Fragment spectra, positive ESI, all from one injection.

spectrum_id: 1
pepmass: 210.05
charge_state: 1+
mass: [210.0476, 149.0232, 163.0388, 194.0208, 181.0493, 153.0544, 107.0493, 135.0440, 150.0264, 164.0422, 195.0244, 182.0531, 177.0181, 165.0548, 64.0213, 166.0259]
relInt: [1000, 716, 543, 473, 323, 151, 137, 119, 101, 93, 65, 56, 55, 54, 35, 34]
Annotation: Formula: undetermined. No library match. Eluted at 102 s.

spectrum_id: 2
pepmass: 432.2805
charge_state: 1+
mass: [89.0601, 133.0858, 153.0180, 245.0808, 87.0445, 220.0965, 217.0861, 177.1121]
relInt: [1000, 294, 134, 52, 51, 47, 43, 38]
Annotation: Fragments with one fitting formula: 133.0858 C6H13O3+, 89.0601 C4H9O2+, 87.0445 C4H7O2+. Often a marker: 133.0858 (polyethylene glycol unit), 89.0601 (polyethylene glycol unit); isomers are possible. Formula: undetermined. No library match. Eluted at 102 s.

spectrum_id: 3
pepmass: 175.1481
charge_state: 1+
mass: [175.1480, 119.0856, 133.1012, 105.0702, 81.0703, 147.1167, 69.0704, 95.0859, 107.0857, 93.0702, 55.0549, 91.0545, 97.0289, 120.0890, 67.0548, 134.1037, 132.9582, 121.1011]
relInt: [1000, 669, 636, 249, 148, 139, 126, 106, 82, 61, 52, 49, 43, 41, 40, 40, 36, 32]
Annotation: Fragments with one fitting formula: 147.1167 C11H15+, 133.1012 C10H13+, 119.0856 C9H11+, 107.0857 C8H11+, 105.0702 C8H9+, 95.0859 C7H11+, 93.0702 C7H9+, 91.0545 C7H7+, 81.0703 C6H9+, 69.0704 C5H9+, 67.0548 C5H7+, 55.0549 C4H7+. Formula: undetermined. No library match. Eluted at 102 s.

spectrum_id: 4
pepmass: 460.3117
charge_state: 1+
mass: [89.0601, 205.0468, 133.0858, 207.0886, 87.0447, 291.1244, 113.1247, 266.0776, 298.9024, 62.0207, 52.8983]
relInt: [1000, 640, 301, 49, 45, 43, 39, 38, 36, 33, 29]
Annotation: Fragments with one fitting formula: 133.0858 C6H13O3+, 89.0601 C4H9O2+. Often a marker: 133.0858 (polyethylene glycol unit), 89.0601 (polyethylene glycol unit); isomers are possible. Formula: undetermined. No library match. Eluted at 103 s.

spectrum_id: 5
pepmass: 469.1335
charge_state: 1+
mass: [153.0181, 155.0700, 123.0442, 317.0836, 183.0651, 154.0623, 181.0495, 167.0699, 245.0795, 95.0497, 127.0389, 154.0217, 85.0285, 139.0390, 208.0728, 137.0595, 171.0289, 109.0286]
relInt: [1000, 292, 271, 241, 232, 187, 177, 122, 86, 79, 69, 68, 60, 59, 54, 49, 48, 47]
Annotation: Fragments with one fitting formula: 155.0700 C8H11O3+, 139.0390 C7H7O3+, 127.0389 C6H7O3+, 123.0442 C7H7O2+, 95.0497 C6H7O+, 85.0285 C4H5O2+. Formula: undetermined. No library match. Eluted at 103 s.

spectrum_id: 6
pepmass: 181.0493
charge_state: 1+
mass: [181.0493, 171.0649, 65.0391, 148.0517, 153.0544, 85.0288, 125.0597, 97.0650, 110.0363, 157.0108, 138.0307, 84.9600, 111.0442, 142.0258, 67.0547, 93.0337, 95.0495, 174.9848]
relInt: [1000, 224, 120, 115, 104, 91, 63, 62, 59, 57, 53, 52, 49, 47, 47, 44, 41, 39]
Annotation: Fragments with one fitting formula: 153.0544 C8H9O3+, 125.0597 C7H9O2+, 111.0442 C6H7O2+, 97.0650 C6H9O+, 95.0495 C6H7O+, 93.0337 C6H5O+, 85.0288 C4H5O2+, 67.0547 C5H7+, 65.0391 C5H5+. Formula: undetermined. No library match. Eluted at 105 s.

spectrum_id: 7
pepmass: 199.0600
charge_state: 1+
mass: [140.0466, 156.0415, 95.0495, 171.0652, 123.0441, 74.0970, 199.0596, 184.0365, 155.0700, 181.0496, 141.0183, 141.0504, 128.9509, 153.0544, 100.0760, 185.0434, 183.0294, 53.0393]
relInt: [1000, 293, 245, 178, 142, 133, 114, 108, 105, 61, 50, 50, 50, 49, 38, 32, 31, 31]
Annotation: Fragments with one fitting formula: 141.0183 C6H5O4+, 123.0441 C7H7O2+, 95.0495 C6H7O+. Formula: undetermined. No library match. Eluted at 106 s.

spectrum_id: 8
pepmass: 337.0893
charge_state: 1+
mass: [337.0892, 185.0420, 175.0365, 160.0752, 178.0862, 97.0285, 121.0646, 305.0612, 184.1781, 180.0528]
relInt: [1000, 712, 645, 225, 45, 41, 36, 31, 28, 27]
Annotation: Fragments with one fitting formula: 121.0646 C8H9O+, 97.0285 C5H5O2+. Formula: undetermined. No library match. Eluted at 106 s.

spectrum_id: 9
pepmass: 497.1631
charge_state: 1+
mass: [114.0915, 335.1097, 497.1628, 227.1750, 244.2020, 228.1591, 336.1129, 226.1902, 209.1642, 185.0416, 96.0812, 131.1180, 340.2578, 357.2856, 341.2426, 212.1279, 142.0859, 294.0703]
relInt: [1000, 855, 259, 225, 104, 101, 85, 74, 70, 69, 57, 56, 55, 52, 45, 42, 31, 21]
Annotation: Fragments with one fitting formula: 131.1180 C6H15N2O+, 114.0915 C6H12NO+, 96.0812 C6H10N+. Formula: undetermined. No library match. Eluted at 107 s.

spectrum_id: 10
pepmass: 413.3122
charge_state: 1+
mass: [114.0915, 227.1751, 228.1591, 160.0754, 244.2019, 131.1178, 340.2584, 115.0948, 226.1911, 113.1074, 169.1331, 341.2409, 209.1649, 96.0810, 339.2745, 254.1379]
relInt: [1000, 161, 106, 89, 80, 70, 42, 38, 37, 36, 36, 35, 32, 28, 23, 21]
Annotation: Fragments with one fitting formula: 131.1178 C6H15N2O+, 114.0915 C6H12NO+. Formula: undetermined. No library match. Eluted at 108 s.

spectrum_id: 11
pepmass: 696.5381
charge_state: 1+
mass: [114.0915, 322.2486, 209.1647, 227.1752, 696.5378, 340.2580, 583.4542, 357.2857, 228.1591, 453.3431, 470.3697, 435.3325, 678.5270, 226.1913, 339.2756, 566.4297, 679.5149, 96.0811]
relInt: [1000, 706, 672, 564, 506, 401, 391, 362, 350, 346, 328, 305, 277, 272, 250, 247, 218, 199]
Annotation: Fragments with one fitting formula: 114.0915 C6H12NO+, 96.0811 C6H10N+. Formula: undetermined. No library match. Eluted at 108 s.

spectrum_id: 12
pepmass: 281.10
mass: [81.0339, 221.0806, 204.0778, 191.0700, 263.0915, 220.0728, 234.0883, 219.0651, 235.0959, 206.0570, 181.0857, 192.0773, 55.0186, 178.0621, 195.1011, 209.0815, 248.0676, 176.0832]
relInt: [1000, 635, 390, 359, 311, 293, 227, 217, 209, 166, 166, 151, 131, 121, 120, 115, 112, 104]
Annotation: Fragments with one fitting formula: 81.0339 C5H5O+. Formula: undetermined. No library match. Eluted at 108 s.

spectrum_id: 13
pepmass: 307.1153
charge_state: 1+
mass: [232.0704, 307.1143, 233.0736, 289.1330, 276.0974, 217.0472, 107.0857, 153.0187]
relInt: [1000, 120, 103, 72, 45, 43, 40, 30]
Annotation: Formula: undetermined. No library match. Eluted at 109 s.

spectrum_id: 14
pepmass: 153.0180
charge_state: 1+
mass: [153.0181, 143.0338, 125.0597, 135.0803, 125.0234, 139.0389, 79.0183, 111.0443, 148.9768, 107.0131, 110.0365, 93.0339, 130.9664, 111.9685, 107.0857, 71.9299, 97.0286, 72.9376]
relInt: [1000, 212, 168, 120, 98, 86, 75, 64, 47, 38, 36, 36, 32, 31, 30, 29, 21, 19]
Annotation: Fragments with one fitting formula: 125.0234 C6H5O3+, 97.0286 C5H5O2+, 93.0339 C6H5O+, 79.0183 C5H3O+. Formula: undetermined. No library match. Eluted at 110 s.

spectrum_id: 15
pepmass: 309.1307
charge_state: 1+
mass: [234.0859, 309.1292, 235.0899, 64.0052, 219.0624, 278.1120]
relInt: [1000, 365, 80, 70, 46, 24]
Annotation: Formula: undetermined. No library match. Eluted at 111 s.

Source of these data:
Organism or sample type: Euphorbiaceae
Mass spectrometer: Q-Exactive Plus
Preparation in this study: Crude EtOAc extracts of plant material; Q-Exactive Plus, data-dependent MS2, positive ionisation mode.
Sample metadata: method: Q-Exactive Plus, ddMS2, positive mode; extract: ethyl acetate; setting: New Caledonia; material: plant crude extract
Title: New Caledonian Euphorbiaceae part1
